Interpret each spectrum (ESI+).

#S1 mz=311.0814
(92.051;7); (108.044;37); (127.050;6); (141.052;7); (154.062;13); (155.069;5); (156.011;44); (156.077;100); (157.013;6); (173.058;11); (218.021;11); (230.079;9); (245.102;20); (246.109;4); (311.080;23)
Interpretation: Likely Sulfadimethoxine, COc1cc(NS(=O)(=O)c2ccc(N)cc2)nc(OC)n1 (C12H14N4O4S, [M+H]+). (p = 0.79). Observed at 4.6 min.
Peaks: 92.051 C6H6N+; 108.044 C6H6NO+; 127.050 C5H7N2O2+; 155.069 C8H11O3+; 156.011 C6H6NO2S+; 156.077 C6H10N3O2+; 245.102 C12H13N4O2+; 311.080 C12H15N4O4S+ precursor
Structure candidates for C12H14N4O4S [M+H]+, most likely first: Sulfadimethoxine, COc1cc(NS(=O)(=O)c2ccc(N)cc2)nc(OC)n1: 79%; sulphamoprine, COc1cc(OC)nc(NS(=O)(=O)c2ccc(N)cc2)n1: 9%; Sulfadoxine, COc1ncnc(NS(=O)(=O)c2ccc(N)cc2)c1OC: 5%; something else: 7%

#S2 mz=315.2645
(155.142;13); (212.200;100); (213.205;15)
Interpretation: Tentatively 2-[3-(decanoylamino)propyl-dimethylazaniumyl]acetate, CCCCCCCCCC(=O)NCCC[N+](C)(C)CC(=O)[O-] (C17H34N2O3, [M+H]+). (p = 0.54). Observed at 5.3 min.
Peaks: 155.142 C10H19O+; 212.200 C13H26NO+
Structure candidates for C17H34N2O3 [M+H]+, most likely first: 2-[3-(decanoylamino)propyl-dimethylazaniumyl]acetate, CCCCCCCCCC(=O)NCCC[N+](C)(C)CC(=O)[O-]: 54%; something else: 46%

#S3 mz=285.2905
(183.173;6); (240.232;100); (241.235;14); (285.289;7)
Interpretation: Likely N-[3-(Dimethylamino)propyl]dodecanamide, CCCCCCCCCCCC(=O)NCCCN(C)C or a close isomer (C17H36N2O, [M+H]+). (p = 0.90). Observed at 6.2 min.
Peaks: 183.173 C12H23O+; 240.232 C15H30NO+; 285.289 C17H37N2O+ precursor
Structure candidates for C17H36N2O [M+H]+, most likely first: N-[3-(Dimethylamino)propyl]dodecanamide, CCCCCCCCCCCC(=O)NCCCN(C)C: 90%; something else: 10%

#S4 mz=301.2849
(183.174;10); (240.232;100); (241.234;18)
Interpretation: Likely lauramidopropyl dimethylamine oxide, CCCCCCCCCCCC(=O)NCCC[N+](C)(C)[O-] or a close isomer (C17H36N2O2, [M+H]+). (p = 0.76). Observed at 6.2 min.
Peaks: 183.174 C12H23O+; 240.232 C15H30NO+
Structure candidates for C17H36N2O2 [M+H]+, most likely first: lauramidopropyl dimethylamine oxide, CCCCCCCCCCCC(=O)NCCC[N+](C)(C)[O-]: 76%; something else: 24%

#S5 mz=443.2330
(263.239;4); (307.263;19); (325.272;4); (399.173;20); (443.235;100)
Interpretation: Ion formula C28H31N2O3+; adduct and structure open. A better scan would help confirm this. Observed at 6.8 min.

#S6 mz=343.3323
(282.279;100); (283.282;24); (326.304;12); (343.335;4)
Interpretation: Likely formula C20H42N2O2 ([M+H]+, ion C20H43N2O2+). (p = 0.99). Observed at 7.5 min.
Peaks: 282.279 C18H36NO+; 326.304 C20H40NO2+; 343.335 C20H43N2O2+ precursor
Structure candidates for C20H42N2O2 [M+H]+, most likely first: N-[2-(2-hydroxyethylamino)ethyl]hexadecanamide, CCCCCCCCCCCCCCCC(=O)NCCNCCO: 30%; CCCCCCCCCCCCCCCC(=O)N(CCN)CCO (in silico): 9%; something else: 61%

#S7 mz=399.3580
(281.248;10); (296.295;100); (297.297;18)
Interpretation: Likely pendecamaine, CCCCCCCCCCCCCCCC(=O)NCCC[N+](C)(C)CC(=O)[O-] or a close isomer (C23H46N2O3, [M+H]+). (p = 0.80). Observed at 7.7 min.
Peaks: 281.248 C18H33O2+; 296.295 C19H38NO+
Structure candidates for C23H46N2O3 [M+H]+, most likely first: pendecamaine, CCCCCCCCCCCCCCCC(=O)NCCC[N+](C)(C)CC(=O)[O-]: 80%; something else: 20%

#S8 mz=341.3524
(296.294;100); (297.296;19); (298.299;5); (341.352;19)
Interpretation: Likely N-[3-(dimethylamino)propyl]hexadecanamide, CCCCCCCCCCCCCCCC(=O)NCCCN(C)C or a close isomer (C21H44N2O, [M+H]+). Likely class: Fatty Acyls. (p = 0.74). Observed at 7.8 min.
Peaks: 296.294 C19H38NO+; 341.352 C21H45N2O+ precursor
Structure candidates for C21H44N2O [M+H]+, most likely first: N-[3-(dimethylamino)propyl]hexadecanamide, CCCCCCCCCCCCCCCC(=O)NCCCN(C)C: 74%; something else: 26%

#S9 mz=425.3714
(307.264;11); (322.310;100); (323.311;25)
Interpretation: Tentatively CCCCCCCCC=CCCCCCCCC(=O)NCCC[N+](C)(C)CC(=O)[O-] or a related isomer (C25H48N2O3, [M+H]+). (p = 0.69). Observed at 7.9 min.
Peaks: 307.264 C20H35O2+; 322.310 C21H40NO+
Structure candidates for C25H48N2O3 [M+H]+, most likely first: CCCCCCCCC=CCCCCCCCC(=O)NCCC[N+](C)(C)CC(=O)[O-]: 69%; something else: 31%

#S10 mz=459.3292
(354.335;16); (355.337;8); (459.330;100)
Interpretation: Tentative composition C25H47O7+. Another ion of the same compound would help confirm this. Observed at 8.2 min.

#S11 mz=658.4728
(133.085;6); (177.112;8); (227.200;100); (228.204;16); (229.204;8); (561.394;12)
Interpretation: Likely CCCCCCCCCCCC(=O)OCCOCCOCCOCCOCCOCCOCCOCCOCCOCCO or a close isomer (C32H64O12, [M+NH4]+). Likely class: Fatty Acyls. (p = 0.73). Observed at 8.2 min.
Peaks: 133.085 C6H13O3+; 177.112 C8H17O4+; 227.200 C14H27O2+; 561.394 C30H57O9+
Structure candidates for C32H64O12 [M+NH4]+, most likely first: CCCCCCCCCCCC(=O)OCCOCCOCCOCCOCCOCCOCCOCCOCCOCCO: 73%; something else: 27%

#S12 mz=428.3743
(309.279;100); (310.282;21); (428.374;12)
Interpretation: Tentatively CCCCCCCCC=CCCCCCCCC(=O)OCC[N+](C)(CCO)CCO or a related isomer (C25H50NO4, [M]+). (p = 0.59). Observed at 8.2 min.
Peaks: 309.279 C20H37O2+; 428.374 C25H50NO4+ precursor
Structure candidates for C25H50NO4 [M]+, most likely first: CCCCCCCCC=CCCCCCCCC(=O)OCC[N+](C)(CCO)CCO: 59%; something else: 41%

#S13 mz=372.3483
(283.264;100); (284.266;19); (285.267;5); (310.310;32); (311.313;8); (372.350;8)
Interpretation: Likely formula C22H45NO3 ([M+H]+, ion C22H46NO3+). (p = 0.82). Observed at 8.3 min.
Peaks: 283.264 C18H35O2+; 310.310 C20H40NO+; 372.350 C22H46NO3+ precursor
Structure candidates for C22H46NO3 [M]+, most likely first: 2-hexadecanoyloxyethyl-(2-hydroxyethyl)-dimethylazanium, CCCCCCCCCCCCCCCC(=O)OCC[N+](C)(C)CCO: 11%; something else: 89%

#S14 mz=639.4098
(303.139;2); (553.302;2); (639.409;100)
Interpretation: Tentatively Nonoxynol-9, CCCCCCCCCc1ccc(OCCOCCOCCOCCOCCOCCOCCOCCOCCO)cc1 (C33H60O10, [M+Na]+). A better scan would help confirm this. (p = 0.61). Observed at 8.3 min.
Peaks: 553.302 C27H46NaO10+; 639.409 C33H60NaO10+ precursor
Structure candidates for C33H60O10 [M+Na]+, most likely first: Nonoxynol-9, CCCCCCCCCc1ccc(OCCOCCOCCOCCOCCOCCOCCOCCOCCO)cc1: 61%; something else: 39%

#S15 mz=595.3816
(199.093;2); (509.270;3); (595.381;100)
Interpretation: Tentative composition C33H55O9+. A better scan would help confirm this. (p = 0.85). Observed at 8.4 min.
Peaks: 509.270 C27H41O9+; 595.381 C33H55O9+ precursor

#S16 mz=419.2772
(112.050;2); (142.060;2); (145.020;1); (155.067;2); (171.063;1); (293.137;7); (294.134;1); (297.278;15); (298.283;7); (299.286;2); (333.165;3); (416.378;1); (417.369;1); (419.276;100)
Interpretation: Tentative composition C23H40NaO5+. Another ion of the same compound would help confirm this. (p = 0.60). Observed at 8.5 min.
Peaks: 155.067 C6H12NaO3+; 293.137 C14H22NaO5+; 297.278 C19H37O2+; 333.165 C17H26NaO5+; 419.276 C23H40NaO5+ precursor

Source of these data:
Species named by the depositors: Homo sapiens
MS platform: maXis
Health: no asthma
Material: child mattress dust
Title: Mattress Dust
Tags: asthma
